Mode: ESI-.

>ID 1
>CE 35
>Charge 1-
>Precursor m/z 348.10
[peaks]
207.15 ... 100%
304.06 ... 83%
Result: Best ion formula, uncertain: C16H18N3O4S-. A better scan would help confirm this. RT 2813 s.

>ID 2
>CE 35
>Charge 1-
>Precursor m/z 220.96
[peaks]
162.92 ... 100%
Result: Ion formula C8H5Cl2O3-; adduct and structure open. What was isolated is the M+2 isotope of that ion. RT 2814 s.

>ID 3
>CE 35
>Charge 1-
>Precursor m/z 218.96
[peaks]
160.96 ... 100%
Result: Ion formula C8H5Cl2O3-; adduct and structure open. RT 2815 s.

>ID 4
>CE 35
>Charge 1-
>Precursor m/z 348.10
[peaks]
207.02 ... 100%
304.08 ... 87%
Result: Tentatively Ampicillin, CC1(C)SC2C(NC(=O)C(N)c3ccccc3)C(=O)N2C1C(=O)O or a related isomer (C16H19N3O4S, [M-H]-). A better scan would help confirm this. RT 2815 s.
Structure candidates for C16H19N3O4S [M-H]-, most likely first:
  0.56 Ampicillin, CC1(C)SC2C(NC(=O)C(N)c3ccccc3)C(=O)N2C1C(=O)O
  0.06 CC1(C)SC2CN(NC(=O)Cc3ccccc3)C(=O)N2C1C(=O)O
  0.06 Penicillin T, CC1(C)SC2C(NC(=O)Cc3ccc(N)cc3)C(=O)N2C1C(=O)O
  0.04 cephradine, CC1=C(C(=O)O)N2C(=O)C(NC(=O)C(N)C3=CCC=CC3)C2SC1
  0.28 other

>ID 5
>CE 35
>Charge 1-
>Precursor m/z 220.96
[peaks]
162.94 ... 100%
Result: Best ion formula, uncertain: C8H5Cl2O3-. What was isolated is the M+2 isotope of that ion. RT 2816 s.

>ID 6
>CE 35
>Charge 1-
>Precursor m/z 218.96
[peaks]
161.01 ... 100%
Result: Ion formula C8H5Cl2O3-; adduct and structure open. A better scan would help confirm this. RT 2817 s.

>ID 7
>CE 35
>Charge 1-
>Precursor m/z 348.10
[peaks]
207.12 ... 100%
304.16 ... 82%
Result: Best ion formula, uncertain: C16H18N3O4S-. A better scan would help confirm this. RT 2817 s.

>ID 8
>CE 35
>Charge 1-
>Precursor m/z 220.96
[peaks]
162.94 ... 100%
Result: Best ion formula, uncertain: C8H5Cl2O3-. What was isolated is the M+2 isotope of that ion. RT 2817 s.

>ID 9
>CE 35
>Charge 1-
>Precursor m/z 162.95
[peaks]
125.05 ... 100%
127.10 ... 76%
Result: Best ion formula, uncertain: C6H3Cl2O-. What was isolated is the M+2 isotope of that ion. RT 2818 s.

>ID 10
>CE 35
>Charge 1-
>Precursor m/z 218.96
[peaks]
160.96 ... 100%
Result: [M-H]- of C8H6Cl2O3; best candidate, uncertain: 2,4-Dichlorophenoxyacetic acid, O=C(O)COc1ccc(Cl)cc1Cl. Likely class: Benzene and substituted derivatives. RT 2818 s.
Structure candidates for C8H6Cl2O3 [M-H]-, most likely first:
  0.66 2,4-Dichlorophenoxyacetic acid, O=C(O)COc1ccc(Cl)cc1Cl
  0.06 3,4-dichlorophenoxyacetic acid, O=C(O)COc1ccc(Cl)c(Cl)c1
  0.28 other

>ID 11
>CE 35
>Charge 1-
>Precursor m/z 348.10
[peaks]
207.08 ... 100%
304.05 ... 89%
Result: Best ion formula, uncertain: C16H18N3O4S-. A better scan would help confirm this. RT 2819 s.

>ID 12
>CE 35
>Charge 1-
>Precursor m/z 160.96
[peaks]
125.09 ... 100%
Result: Best ion formula, uncertain: C6H3Cl2O-. A better scan would help confirm this. RT 2819 s.

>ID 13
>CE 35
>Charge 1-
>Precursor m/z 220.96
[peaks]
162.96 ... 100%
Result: Ion formula C8H5Cl2O3-; adduct and structure open. What was isolated is the M+2 isotope of that ion. RT 2819 s.

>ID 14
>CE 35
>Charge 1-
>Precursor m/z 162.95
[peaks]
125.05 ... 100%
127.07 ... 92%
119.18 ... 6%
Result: Best ion formula, uncertain: C6H3Cl2O-. What was isolated is the M+2 isotope of that ion. RT 2819 s.

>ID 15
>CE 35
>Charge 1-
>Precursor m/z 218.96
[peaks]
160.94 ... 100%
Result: Best ion formula, uncertain: C8H5Cl2O3-. RT 2820 s.

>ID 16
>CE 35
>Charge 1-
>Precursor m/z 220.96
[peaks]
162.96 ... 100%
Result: Ion formula C8H5Cl2O3-; adduct and structure open. What was isolated is the M+2 isotope of that ion. RT 2821 s.

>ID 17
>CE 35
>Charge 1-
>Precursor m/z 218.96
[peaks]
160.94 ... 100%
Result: Ion formula C8H5Cl2O3-; adduct and structure open. A better scan would help confirm this. RT 2822 s.

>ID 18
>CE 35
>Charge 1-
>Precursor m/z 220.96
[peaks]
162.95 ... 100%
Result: Ion formula C8H5Cl2O3-; adduct and structure open. What was isolated is the M+2 isotope of that ion. RT 2823 s.

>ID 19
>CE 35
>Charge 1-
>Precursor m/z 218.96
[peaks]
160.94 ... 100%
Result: Ion formula C8H5Cl2O3-; adduct and structure open. A better scan would help confirm this. RT 2824 s.

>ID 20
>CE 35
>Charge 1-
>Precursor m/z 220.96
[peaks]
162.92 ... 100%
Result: Best ion formula, uncertain: C8H5Cl2O3-. What was isolated is the M+2 isotope of that ion. RT 2824 s.

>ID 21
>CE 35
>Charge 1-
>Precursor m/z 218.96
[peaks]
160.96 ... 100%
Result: Best ion formula, uncertain: C8H5Cl2O3-. RT 2825 s.

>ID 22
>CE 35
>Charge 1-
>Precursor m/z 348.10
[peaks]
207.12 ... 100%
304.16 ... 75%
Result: Best ion formula, uncertain: C16H18N3O4S-. A better scan would help confirm this. RT 2826 s.

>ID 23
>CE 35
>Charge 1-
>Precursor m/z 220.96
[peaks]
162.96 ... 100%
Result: Ion formula C8H5Cl2O3-; adduct and structure open. What was isolated is the M+2 isotope of that ion. RT 2826 s.

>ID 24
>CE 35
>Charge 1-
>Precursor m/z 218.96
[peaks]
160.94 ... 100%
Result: Ion formula C8H5Cl2O3-; adduct and structure open. A better scan would help confirm this. RT 2827 s.

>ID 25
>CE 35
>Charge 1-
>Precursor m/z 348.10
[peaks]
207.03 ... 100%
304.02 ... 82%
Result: Tentatively Ampicillin, CC1(C)SC2C(NC(=O)C(N)c3ccccc3)C(=O)N2C1C(=O)O or a related isomer (C16H19N3O4S, [M-H]-). A better scan would help confirm this. RT 2827 s.
Structure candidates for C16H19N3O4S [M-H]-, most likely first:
  0.68 Ampicillin, CC1(C)SC2C(NC(=O)C(N)c3ccccc3)C(=O)N2C1C(=O)O
  0.03 Penicillin T, CC1(C)SC2C(NC(=O)Cc3ccc(N)cc3)C(=O)N2C1C(=O)O
  0.29 other

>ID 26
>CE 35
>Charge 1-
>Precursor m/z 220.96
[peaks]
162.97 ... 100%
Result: Ion formula C8H5Cl2O3-; adduct and structure open. What was isolated is the M+2 isotope of that ion. RT 2828 s.

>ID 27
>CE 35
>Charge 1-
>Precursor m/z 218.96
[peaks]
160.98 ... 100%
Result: Best ion formula, uncertain: C8H5Cl2O3-. RT 2829 s.

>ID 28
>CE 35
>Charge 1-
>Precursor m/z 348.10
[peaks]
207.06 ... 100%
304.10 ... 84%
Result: Tentatively Ampicillin, CC1(C)SC2C(NC(=O)C(N)c3ccccc3)C(=O)N2C1C(=O)O or a related isomer (C16H19N3O4S, [M-H]-). A better scan would help confirm this. RT 2829 s.
Structure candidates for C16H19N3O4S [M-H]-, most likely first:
  0.68 Ampicillin, CC1(C)SC2C(NC(=O)C(N)c3ccccc3)C(=O)N2C1C(=O)O
  0.03 Penicillin T, CC1(C)SC2C(NC(=O)Cc3ccc(N)cc3)C(=O)N2C1C(=O)O
  0.29 other

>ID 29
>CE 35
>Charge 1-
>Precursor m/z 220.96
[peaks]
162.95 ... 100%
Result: Ion formula C8H5Cl2O3-; adduct and structure open. What was isolated is the M+2 isotope of that ion. RT 2830 s.

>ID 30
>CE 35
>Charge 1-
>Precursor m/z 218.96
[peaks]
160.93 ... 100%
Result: Ion formula C8H5Cl2O3-; adduct and structure open. A better scan would help confirm this. RT 2831 s.

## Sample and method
Listed for the study as a whole: Jatropha curcas, blank sample
MS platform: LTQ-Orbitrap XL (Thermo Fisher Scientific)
Sample: tissue: fruit; organism: Jatropha curcas; dev stage: stage 1 (female flower-buds)
Study: Comparison of fruit metabolites among developmental stages of Jatropha curcas
